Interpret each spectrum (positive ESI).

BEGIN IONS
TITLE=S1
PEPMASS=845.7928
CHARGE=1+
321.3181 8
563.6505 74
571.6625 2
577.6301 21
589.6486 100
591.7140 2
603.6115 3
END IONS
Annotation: Best ion formula, uncertain: C55H105O5+. A better scan would help confirm this. Elutes at 4340 s.

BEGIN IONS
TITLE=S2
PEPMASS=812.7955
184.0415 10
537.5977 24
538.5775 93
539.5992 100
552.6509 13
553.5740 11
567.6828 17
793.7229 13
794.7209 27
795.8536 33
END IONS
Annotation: Best ion formula, uncertain: C51H104NO5+. What was isolated is the M+2 isotope of that ion. Elutes at 4340 s.

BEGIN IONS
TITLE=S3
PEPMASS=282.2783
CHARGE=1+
95.0852 9 C7H11+ (C11H25NO lost)
97.1009 14 C7H13+ (C11H23NO lost)
111.1167 10 C8H15+ (C10H21NO lost)
114.0912 11 C6H12NO+ (C12H24 lost)
128.1069 9 C7H14NO+ (C11H22 lost)
135.1168 12 C10H15+ (C8H21NO lost)
149.1324 10 C11H17+ (C7H19NO lost)
247.2421 34 C18H31+ (H2O + NH3 lost)
265.2524 29 C18H33O+ (NH3 lost)
282.2791 100 precursor
END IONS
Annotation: A weak lead: FA 18:1 amide, C18H35NO, [M+H]+. Elutes at 4341 s.

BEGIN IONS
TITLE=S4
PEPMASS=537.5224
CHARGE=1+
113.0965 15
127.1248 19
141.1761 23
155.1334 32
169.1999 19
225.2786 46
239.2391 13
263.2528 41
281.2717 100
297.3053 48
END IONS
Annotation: Small ions: 113.0965 C7H13O+. Elutes at 4343 s.

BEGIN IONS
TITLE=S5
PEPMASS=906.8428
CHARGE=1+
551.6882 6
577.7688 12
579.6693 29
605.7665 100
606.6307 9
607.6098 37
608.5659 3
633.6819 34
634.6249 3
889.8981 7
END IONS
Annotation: Best ion formula, uncertain: C57H112NO6+. A better scan would help confirm this. Elutes at 4344 s.

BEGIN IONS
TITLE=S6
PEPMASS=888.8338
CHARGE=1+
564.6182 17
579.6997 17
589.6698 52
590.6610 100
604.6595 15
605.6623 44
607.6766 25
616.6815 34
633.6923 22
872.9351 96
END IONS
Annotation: Best ion formula, uncertain: C57H110NO5+. A better scan would help confirm this. Elutes at 4345 s.

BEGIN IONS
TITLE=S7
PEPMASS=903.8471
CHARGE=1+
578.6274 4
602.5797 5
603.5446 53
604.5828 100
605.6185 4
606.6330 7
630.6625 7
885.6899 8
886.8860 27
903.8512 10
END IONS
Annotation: Best ion formula, uncertain: C57H111N2O5+. This ion alone may not settle the call. Elutes at 4345 s.

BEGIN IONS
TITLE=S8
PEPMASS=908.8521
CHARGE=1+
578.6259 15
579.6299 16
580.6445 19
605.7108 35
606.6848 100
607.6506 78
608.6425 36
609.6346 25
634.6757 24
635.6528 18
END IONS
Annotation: Best ion formula, uncertain: C57H112NO6+. What was isolated is the M+2 isotope of that ion. Elutes at 4347 s.

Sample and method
Sample origin: Homo sapiens
MS platform: LTQ Orbitrap Velos
Study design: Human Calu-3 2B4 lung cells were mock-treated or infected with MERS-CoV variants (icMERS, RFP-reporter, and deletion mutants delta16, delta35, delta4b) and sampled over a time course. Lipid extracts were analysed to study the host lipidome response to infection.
Method: lipidomics, positive mode
Time: 3 hours
Treatment: mock infection
Material: Calu-3 2B4 cells
Study: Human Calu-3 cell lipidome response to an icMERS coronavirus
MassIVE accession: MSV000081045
